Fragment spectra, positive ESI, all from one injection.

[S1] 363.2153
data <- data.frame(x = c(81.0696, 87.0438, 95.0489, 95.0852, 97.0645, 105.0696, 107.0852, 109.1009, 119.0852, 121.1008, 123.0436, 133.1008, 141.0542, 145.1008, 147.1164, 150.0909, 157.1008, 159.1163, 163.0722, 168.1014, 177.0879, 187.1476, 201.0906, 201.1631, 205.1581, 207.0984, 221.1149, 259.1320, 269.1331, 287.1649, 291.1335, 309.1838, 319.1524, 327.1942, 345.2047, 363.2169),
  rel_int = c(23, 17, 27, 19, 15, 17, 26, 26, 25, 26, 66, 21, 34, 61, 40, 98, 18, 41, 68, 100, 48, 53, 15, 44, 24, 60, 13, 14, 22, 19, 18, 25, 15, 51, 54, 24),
  label = c("C6H9+", "C4H7O2+", "C6H7O+", "C7H11+", "C6H9O+", "C8H9+", "C8H11+", "C8H13+", "C9H11+", NA, "C7H7O2+", "C10H13+", "C7H9O3+", "C11H13+", "C11H15+", NA, "C12H13+", "C12H15+", NA, NA, NA, "C14H19+", "C13H13O2+", "C15H21+", "C14H21O+", NA, NA, "C16H19O3+", NA, NA, NA, "C21H25O2+", "C18H23O5+", "C21H27O3+", "C21H29O4+", "precursor"))
Annotation: Likely formula C21H30O5 ([M+H]+, ion C21H31O5+). Observed at 240 s.
Structure candidates for C21H30O5 [M+H]+, most likely first: Talarolutin A, CC1CC(=O)C2=C(O1)OC1(C)CCC3C(C)(C)C(O)CC(=O)C3(C)C1C2, p=6%; BCA 8, CC(=CCC=C(C)C1=CCC(C)(O)C1CC1=C(O)C(O)CCC1=O)CO, p=4%; something else, p=90%

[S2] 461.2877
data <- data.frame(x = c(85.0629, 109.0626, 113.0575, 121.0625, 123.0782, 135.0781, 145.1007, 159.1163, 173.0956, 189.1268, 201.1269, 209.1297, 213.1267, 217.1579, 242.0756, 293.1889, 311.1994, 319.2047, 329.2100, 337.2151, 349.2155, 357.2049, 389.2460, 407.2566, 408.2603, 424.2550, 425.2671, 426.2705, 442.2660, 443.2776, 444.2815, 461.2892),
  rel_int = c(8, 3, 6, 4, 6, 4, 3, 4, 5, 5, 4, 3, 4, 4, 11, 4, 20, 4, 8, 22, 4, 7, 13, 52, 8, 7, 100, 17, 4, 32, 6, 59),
  label = c(NA, NA, NA, NA, NA, NA, NA, NA, "C12H13O+", "C13H17O+", NA, NA, "C15H17O+", "C15H21O+", NA, NA, "C21H27O2+", NA, "C21H29O3+", NA, NA, "C22H29O4+", "C27H33O2+", "C27H35O3+", NA, NA, "C27H37O4+", NA, NA, "C27H39O5+", NA, "precursor"))
Annotation: Likely formula C27H40O6 ([M+H]+, ion C27H41O6+). Observed at 243 s.

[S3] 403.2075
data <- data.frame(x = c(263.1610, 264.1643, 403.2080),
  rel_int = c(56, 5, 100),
  label = c("C14H24NaO3+", NA, "precursor"))
Annotation: Likely formula C21H32O6 ([M+Na]+, ion C21H32NaO6+). Observed at 243 s.

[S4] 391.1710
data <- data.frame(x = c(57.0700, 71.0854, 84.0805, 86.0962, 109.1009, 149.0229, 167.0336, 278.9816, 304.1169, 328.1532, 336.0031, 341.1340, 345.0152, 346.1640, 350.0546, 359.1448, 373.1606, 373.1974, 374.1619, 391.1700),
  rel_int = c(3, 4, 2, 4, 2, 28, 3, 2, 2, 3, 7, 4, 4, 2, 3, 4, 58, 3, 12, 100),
  label = c("C4H9+", "C5H11+", NA, NA, NA, "C8H5O3+", "C8H7O4+", NA, NA, NA, NA, NA, NA, NA, NA, "C18H24NaO6+", "C19H26NaO6+", NA, NA, "precursor"))
Annotation: Likely formula C19H28O7 ([M+Na]+, ion C19H28NaO7+). Observed at 243 s.

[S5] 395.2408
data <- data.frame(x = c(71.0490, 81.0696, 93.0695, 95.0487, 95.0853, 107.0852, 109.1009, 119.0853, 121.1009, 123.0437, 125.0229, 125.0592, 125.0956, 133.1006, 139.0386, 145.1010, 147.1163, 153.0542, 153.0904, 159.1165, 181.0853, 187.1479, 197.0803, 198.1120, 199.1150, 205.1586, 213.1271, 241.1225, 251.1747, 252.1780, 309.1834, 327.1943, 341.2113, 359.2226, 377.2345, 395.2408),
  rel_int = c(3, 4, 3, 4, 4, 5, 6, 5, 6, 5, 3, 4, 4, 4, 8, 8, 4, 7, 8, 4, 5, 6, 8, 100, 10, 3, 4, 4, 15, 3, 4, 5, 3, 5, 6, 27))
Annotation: Ion formula probably C20H36NaO6+. This scan alone may not settle the call. Much of the strong signal is not assigned to this ion. Observed at 246 s.

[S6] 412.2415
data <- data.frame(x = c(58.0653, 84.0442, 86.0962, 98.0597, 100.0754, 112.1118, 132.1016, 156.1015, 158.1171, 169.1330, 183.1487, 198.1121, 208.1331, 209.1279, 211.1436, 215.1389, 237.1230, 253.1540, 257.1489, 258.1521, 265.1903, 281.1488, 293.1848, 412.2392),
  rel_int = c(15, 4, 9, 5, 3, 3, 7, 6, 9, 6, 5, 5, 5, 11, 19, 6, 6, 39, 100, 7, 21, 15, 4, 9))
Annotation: Tentative formulas, best first: C20H34N3O6+ (score 0.64, explains 96%). The first would be C20H33N3O6 as [M+H]+. If C20H34N3O6+: main product ions: 281.1488 C14H21N2O4+, 265.1903 C15H25N2O2+, 257.1489 C12H21N2O4+, 253.1540 C13H21N2O3+, 237.1230 C12H17N2O3+, 215.1389 C10H19N2O3+, 211.1436 C11H19N2O2+, 209.1279 C11H17N2O2+, 208.1331 C12H18NO2+, 198.1121 C10H16NO3+, 183.1487 C10H19N2O+, 169.1330 C9H17N2O+, 158.1171 C8H16NO2+, 156.1015 C8H14NO2+, 132.1016 C6H14NO2+, 98.0597 C5H8NO+, 86.0962 C5H12N+, 84.0442 C4H6NO+, 58.0653 C3H8N+. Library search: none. Observed at 246 s.

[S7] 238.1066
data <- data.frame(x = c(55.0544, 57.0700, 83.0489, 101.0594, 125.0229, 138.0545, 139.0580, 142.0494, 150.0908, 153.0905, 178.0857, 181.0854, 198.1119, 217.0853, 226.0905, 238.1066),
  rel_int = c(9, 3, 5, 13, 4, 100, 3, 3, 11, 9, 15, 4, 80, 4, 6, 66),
  label = c("C4H7+", NA, "C5H7O+", "C5H9O2+", "C6H5O3+", "C7H8NO2+", NA, NA, "C9H12NO+", "C9H13O2+", "C10H12NO2+", "C10H13O3+", NA, NA, NA, "precursor"))
Annotation: Likely formula C12H16NO4 ([M]+, ion C12H16NO4+). Observed at 246 s.
Structure candidates for C12H16NO4 [M]+, most likely first: COC(=O)c1ccc[n+](CCCCC(=O)O)c1 (in silico), p=12%; something else, p=88%

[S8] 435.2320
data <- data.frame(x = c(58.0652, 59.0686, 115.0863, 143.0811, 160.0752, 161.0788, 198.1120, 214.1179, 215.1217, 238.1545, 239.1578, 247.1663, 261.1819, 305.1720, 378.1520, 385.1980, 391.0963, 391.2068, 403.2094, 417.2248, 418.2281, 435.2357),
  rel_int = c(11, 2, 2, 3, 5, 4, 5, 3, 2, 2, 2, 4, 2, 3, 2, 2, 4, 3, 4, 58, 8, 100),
  label = c(NA, NA, NA, NA, NA, NA, NA, NA, NA, NA, NA, "C14H24NaO2+", NA, "C16H26NaO4+", NA, NA, NA, "C20H32NaO6+", "C21H32NaO6+", "C22H34NaO6+", NA, "precursor"))
Annotation: Ion formula probably C22H36NaO7+. Observed at 247 s.

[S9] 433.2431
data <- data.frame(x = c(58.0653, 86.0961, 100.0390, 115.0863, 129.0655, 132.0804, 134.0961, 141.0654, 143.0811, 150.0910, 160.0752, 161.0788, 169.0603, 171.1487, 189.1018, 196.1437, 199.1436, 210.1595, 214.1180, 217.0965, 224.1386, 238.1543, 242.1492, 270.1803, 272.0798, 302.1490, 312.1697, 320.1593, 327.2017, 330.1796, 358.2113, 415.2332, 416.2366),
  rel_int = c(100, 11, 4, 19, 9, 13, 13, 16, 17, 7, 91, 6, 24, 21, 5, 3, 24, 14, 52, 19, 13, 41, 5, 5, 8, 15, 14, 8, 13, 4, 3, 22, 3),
  label = c("C3H8N+", "C5H12N+", "C4H6NO2+", "C5H11N2O+", "C5H9N2O2+", "C9H10N+", "C9H12N+", "C6H9N2O2+", "C6H11N2O2+", "C9H12NO+", "C10H10NO+", NA, "C7H9N2O3+", "C9H19N2O+", "C11H13N2O+", NA, "C10H19N2O2+", "C11H20N3O+", "C9H16N3O3+", "C12H13N2O2+", "C11H18N3O2+", "C12H20N3O2+", "C11H20N3O3+", "C13H24N3O3+", NA, "C16H20N3O3+", "C18H22N3O2+", "C16H22N3O4+", "C15H27N4O4+", "C18H24N3O3+", NA, "C22H31N4O4+", NA))
Annotation: Tentatively CC(C)CC1NC(=O)C(C)N(C)C(=O)CNC(=O)C(C(O)c2ccccc2)N(C)C1=O or a related isomer (C22H32N4O5, [M+H]+). Observed at 248 s.
Structure candidates for C22H32N4O5 [M+H]+, most likely first: CC(C)CC1NC(=O)C(C)N(C)C(=O)CNC(=O)C(C(O)c2ccccc2)N(C)C1=O, p=66%; something else, p=34%

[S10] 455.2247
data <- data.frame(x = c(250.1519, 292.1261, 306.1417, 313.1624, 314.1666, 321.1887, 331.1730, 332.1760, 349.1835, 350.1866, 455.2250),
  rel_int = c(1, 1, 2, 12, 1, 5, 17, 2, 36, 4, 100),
  label = c(NA, NA, "C13H21N3NaO4+", "C15H22N4NaO2+", NA, "C14H26N4NaO3+", "C15H24N4NaO3+", NA, "C15H26N4NaO4+", NA, "precursor"))
Annotation: Tentatively CC(C)CC1NC(=O)C(C)N(C)C(=O)CNC(=O)C(C(O)c2ccccc2)N(C)C1=O or a related isomer (C22H32N4O5, [M+Na]+). Observed at 248 s.
Structure candidates for C22H32N4O5 [M+Na]+, most likely first: CC(C)CC1NC(=O)C(C)N(C)C(=O)CNC(=O)C(C(O)c2ccccc2)N(C)C1=O, p=52%; something else, p=48%

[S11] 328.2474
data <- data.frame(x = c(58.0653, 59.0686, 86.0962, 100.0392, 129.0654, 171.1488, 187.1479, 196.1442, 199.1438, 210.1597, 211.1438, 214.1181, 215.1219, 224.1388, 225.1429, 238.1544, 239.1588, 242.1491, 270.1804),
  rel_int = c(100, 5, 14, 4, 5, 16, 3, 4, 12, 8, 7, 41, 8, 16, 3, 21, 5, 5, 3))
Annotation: Ion formula C18H34NO4+; adduct and structure open. This scan alone may not settle the call. Observed at 248 s.

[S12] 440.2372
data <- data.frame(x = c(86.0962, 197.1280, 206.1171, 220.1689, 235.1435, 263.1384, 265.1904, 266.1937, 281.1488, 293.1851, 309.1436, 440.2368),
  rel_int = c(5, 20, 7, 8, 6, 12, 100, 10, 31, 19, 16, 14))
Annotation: Tentative formulas, best first: C21H34N3O7+ (score 0.62, explains 87%). The first would be C21H33N3O7 as [M+H]+. If C21H34N3O7+: fragment formulas: 309.1436 C15H21N2O5+, 293.1851 C16H25N2O3+, 281.1488 C14H21N2O4+, 265.1904 C15H25N2O2+, 263.1384 C14H19N2O3+, 235.1435 C13H19N2O2+, 220.1689 C14H22NO+, 206.1171 C12H16NO2+, 197.1280 C10H17N2O2+, 86.0962 C5H12N+. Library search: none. Observed at 248 s.

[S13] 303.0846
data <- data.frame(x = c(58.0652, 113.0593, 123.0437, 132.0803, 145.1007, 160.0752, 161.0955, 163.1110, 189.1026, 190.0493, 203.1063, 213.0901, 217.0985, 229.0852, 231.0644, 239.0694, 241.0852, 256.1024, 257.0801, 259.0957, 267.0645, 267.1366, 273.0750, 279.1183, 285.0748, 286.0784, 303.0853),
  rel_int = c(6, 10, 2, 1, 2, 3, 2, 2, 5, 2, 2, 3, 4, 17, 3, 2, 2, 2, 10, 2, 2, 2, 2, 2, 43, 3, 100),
  label = c(NA, "C6H9O2+", "C7H7O2+", NA, NA, NA, NA, NA, NA, NA, "C13H15O2+", "C14H13O2+", NA, "C14H13O3+", "C13H11O4+", NA, "C15H13O3+", NA, "C15H13O4+", "C15H15O4+", NA, NA, "C15H13O5+", NA, "C16H13O5+", NA, "precursor"))
Annotation: Likely formula C16H14O6 ([M+H]+, ion C16H15O6+). Observed at 248 s.

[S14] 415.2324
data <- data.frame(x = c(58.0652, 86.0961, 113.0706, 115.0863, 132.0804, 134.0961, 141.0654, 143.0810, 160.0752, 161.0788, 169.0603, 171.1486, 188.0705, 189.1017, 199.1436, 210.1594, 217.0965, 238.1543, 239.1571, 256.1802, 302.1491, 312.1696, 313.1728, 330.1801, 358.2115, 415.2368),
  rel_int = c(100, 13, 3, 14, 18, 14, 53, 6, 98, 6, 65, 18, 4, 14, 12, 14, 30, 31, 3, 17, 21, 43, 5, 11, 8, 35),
  label = c("C3H8N+", "C5H12N+", NA, "C5H11N2O+", "C9H10N+", "C9H12N+", "C6H9N2O2+", "C6H11N2O2+", "C10H10NO+", NA, "C7H9N2O3+", "C9H19N2O+", NA, "C11H13N2O+", "C10H19N2O2+", "C11H20N3O+", "C12H13N2O2+", "C12H20N3O2+", NA, "C16H22N3+", "C16H20N3O3+", "C18H22N3O2+", NA, "C18H24N3O3+", "C20H28N3O3+", "precursor"))
Annotation: Tentatively Tentoxin, CC(C)CC1NC(=O)C(C)N(C)C(=O)CNC(=O)C(=Cc2ccccc2)N(C)C1=O or a related isomer (C22H30N4O4, [M+H]+). Observed at 249 s.
Structure candidates for C22H30N4O4 [M+H]+, most likely first: Tentoxin, CC(C)CC1NC(=O)C(C)N(C)C(=O)CNC(=O)C(=Cc2ccccc2)N(C)C1=O, p=67%; something else, p=33%

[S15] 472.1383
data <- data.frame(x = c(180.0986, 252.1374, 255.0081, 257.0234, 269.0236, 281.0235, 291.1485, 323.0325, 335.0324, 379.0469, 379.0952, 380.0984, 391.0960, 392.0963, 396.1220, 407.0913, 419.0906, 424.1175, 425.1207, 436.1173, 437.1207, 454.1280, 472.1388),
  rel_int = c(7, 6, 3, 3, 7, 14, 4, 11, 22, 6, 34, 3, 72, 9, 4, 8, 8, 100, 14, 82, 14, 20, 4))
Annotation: Mass differences fit H2O to 454.1280, 2 H2O to 436.1173. Formula: undetermined. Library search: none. Observed at 249 s.

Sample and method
Organism: Alternaria
MS platform: Q Exactive
Study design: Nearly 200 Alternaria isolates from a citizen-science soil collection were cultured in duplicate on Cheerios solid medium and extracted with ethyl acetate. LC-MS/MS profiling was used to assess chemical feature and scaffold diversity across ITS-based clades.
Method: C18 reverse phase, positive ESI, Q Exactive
Time: 3 weeks
Extract: ethyl acetate
Material: fungal culture extract
Dataset: Chemical and Genetic Fungal Diversity
Keywords: LCMS, ALTERNARIA
Accession: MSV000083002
